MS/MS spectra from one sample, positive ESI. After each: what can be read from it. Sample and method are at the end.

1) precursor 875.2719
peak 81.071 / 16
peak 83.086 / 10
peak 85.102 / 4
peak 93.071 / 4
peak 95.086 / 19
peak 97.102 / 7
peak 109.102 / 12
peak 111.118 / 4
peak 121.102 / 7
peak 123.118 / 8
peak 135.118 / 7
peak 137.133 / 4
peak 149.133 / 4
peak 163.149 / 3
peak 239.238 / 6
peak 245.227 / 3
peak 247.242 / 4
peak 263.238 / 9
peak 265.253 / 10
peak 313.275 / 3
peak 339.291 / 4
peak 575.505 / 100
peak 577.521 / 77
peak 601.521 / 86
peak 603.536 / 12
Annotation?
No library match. Formula: undetermined. Small ions: 109.102 C8H13+, 95.086 C7H11+, 81.071 C6H9+. Retention time: 16.8 min. CE 25.

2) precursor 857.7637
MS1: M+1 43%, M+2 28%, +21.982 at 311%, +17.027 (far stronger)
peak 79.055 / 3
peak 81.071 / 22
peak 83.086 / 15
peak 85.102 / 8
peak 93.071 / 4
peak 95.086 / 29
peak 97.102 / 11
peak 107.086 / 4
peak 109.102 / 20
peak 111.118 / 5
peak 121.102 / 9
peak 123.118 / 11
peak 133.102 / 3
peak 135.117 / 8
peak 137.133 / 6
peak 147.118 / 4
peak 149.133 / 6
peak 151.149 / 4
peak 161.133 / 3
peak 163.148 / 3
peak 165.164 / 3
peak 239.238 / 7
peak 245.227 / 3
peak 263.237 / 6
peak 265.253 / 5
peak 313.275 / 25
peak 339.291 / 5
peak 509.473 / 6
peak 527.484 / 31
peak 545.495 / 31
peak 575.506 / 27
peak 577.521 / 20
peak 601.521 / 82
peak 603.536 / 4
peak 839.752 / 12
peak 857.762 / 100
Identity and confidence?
Peaks explained: 109.102 C8H13+, 95.086 C7H11+, 81.071 C6H9+. Best ion formula, uncertain: C55H101O6+. Retention time: 16.8 min. CE 25.

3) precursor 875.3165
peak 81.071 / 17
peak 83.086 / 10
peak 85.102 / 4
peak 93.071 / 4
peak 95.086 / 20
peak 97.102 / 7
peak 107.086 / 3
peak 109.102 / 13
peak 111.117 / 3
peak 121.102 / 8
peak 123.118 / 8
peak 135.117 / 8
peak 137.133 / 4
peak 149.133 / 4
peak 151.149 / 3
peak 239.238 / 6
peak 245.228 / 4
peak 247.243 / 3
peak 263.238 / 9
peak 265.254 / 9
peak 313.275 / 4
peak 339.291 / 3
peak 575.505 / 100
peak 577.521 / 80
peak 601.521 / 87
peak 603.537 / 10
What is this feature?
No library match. Formula: undetermined. Small ions: 109.102 C8H13+, 95.086 C7H11+, 81.071 C6H9+. The spectrum may be mixed. Retention time: 16.8 min. CE 25.

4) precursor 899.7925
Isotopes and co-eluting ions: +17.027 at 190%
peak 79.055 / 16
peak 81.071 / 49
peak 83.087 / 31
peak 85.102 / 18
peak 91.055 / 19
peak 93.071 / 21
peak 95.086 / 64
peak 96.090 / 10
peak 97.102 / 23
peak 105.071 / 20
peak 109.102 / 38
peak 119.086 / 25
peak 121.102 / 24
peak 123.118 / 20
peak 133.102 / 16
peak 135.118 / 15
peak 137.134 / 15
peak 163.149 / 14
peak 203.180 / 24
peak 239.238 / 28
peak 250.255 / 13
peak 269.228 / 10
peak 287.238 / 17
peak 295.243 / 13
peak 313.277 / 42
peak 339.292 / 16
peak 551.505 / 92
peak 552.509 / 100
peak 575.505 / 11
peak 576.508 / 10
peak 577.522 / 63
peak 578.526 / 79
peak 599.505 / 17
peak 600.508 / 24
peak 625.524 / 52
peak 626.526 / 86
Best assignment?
Ion formula C57H104NO6+; adduct and structure open. The selected precursor is its M+1 isotope peak. Confidence 0.98. Retention time: 16.8 min. CE 25.

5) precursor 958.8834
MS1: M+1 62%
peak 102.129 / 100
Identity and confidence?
Best ion formula, uncertain: C61H116NO6+. Confidence 0.82. Retention time: 16.9 min. CE 25.

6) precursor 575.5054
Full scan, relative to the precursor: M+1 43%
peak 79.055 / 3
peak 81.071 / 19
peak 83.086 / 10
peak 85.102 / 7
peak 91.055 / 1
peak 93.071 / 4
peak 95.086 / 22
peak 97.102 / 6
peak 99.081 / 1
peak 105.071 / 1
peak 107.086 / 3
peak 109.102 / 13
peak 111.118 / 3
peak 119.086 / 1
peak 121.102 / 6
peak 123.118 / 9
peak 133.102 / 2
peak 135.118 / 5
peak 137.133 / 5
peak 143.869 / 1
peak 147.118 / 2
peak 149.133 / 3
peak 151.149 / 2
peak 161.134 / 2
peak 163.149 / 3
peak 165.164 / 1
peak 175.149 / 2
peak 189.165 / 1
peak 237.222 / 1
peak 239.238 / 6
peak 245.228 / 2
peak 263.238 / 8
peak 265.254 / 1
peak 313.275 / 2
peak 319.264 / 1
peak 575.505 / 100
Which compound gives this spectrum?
Fragments: 95.086 C7H11+, 81.071 C6H9+. Likely formula C37H68O5 ([M+H-H2O]+, ion C37H67O4+). Class: Glycerolipids. Confidence 0.91. Retention time: 16.9 min. CE 25.

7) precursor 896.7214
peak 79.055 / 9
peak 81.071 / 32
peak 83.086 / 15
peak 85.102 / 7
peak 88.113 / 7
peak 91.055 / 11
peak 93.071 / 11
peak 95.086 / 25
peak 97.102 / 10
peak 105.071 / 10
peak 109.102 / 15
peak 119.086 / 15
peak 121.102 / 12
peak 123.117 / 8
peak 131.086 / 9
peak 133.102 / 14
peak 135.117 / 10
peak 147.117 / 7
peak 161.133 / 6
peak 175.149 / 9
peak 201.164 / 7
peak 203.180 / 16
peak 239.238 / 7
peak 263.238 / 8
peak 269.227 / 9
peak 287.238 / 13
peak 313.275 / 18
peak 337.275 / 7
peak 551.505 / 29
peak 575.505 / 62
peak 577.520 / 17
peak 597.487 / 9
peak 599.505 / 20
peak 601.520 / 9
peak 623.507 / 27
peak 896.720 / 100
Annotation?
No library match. Formula: undetermined. Small ions: 109.102 C8H13+, 95.086 C7H11+, 81.071 C6H9+. Retention time: 16.9 min. CE 25.

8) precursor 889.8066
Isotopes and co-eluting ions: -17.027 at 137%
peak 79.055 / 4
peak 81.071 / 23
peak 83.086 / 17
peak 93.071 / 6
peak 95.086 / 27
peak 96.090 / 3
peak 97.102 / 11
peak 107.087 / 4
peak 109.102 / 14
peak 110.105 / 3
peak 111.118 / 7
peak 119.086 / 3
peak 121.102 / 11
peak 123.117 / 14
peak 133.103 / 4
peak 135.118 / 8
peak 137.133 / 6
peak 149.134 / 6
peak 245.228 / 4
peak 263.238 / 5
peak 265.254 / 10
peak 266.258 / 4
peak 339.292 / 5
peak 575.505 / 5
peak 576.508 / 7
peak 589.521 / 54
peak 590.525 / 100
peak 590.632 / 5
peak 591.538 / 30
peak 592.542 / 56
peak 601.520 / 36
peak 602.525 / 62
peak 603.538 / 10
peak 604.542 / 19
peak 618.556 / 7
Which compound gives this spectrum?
Ion formula C56H106NO6+; adduct and structure open. The selected precursor is its M+1 isotope peak. Retention time: 16.9 min. CE 25.

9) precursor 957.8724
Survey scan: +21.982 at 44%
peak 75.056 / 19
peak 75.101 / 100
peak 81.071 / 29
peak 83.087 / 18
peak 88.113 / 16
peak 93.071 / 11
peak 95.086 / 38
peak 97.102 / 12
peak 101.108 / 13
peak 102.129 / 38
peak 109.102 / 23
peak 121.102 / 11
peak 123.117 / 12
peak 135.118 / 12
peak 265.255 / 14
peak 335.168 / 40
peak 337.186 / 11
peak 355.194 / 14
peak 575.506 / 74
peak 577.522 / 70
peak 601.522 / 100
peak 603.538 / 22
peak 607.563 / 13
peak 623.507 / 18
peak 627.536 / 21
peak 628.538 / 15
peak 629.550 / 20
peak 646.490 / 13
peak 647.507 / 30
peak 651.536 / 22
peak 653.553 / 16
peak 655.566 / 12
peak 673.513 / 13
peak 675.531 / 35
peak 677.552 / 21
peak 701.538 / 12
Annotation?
Best ion formula, uncertain: C61H114NO6+. Class: Glycerolipids. The selected precursor is its M+1 isotope peak. Confidence 0.84. Retention time: 16.9 min. CE 25.

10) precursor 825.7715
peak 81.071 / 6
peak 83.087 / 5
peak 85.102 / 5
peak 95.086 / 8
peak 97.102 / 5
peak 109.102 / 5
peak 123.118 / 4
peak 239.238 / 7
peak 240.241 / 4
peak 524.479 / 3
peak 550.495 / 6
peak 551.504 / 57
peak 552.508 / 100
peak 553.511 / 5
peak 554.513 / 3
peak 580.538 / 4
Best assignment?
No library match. Formula: undetermined. Small ions: 109.102 C8H13+, 95.086 C7H11+, 81.071 C6H9+. Retention time: 16.9 min. CE 25.

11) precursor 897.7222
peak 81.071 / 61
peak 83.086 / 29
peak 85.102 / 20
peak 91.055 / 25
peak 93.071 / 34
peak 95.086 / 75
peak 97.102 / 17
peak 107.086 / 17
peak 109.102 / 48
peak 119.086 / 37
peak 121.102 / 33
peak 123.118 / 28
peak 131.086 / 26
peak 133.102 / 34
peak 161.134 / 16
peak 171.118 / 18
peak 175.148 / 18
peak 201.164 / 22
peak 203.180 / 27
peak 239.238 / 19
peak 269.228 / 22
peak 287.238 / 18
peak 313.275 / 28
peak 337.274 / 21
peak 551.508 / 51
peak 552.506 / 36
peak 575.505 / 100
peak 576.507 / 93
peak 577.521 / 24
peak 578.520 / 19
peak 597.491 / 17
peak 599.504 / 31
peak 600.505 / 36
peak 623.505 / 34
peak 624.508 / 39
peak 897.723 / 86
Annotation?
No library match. Formula: undetermined. Small ions: 109.102 C8H13+, 95.086 C7H11+, 81.071 C6H9+. Retention time: 16.9 min. CE 25.

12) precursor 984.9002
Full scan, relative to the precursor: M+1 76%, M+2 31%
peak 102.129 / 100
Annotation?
Best ion formula, uncertain: C63H118NO6+. Confidence 0.86. Retention time: 16.9 min. CE 25.

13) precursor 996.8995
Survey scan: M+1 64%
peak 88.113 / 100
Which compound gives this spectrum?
Best ion formula, uncertain: C64H118NO6+. Confidence 0.82. Retention time: 16.9 min. CE 25.

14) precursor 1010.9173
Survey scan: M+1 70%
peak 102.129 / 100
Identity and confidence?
Best ion formula, uncertain: C65H120NO6+. This scan alone may not settle the call. Confidence 0.70. Retention time: 16.9 min. CE 25.

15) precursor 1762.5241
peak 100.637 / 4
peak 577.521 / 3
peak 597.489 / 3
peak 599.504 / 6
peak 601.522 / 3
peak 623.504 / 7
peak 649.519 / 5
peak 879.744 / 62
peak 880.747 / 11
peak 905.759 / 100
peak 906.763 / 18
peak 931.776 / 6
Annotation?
Best ion formula, uncertain: C114H201O12+. This ion alone may not settle the call. Much of the strong signal is not assigned to this ion. Retention time: 16.9 min. CE 25.

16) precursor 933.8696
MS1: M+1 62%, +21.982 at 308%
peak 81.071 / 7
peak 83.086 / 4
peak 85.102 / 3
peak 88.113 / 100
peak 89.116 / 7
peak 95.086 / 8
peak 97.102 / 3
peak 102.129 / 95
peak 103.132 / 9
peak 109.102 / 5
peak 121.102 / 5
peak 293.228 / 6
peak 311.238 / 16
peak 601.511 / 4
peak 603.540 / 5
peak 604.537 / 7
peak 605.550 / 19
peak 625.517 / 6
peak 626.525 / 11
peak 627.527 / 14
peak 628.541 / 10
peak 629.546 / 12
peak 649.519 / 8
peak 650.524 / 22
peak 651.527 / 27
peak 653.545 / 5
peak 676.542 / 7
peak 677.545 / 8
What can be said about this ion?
Ion formula C59H114NO6+; adduct and structure open. Class: Glycerolipids. The selected precursor is its M+1 isotope peak. Confidence 0.91. Retention time: 16.9 min. CE 25.

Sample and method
Sample origin: Mus musculus
Acquired on: Thermo Q Exactive Plus Orbitrap
Genotype: LBP overexpression knock-in (LBP KI/KI)
Method: positive mode, reversed phase C18
Material: liver
Time: 16 weeks
Treatment: high-fat diet
Sample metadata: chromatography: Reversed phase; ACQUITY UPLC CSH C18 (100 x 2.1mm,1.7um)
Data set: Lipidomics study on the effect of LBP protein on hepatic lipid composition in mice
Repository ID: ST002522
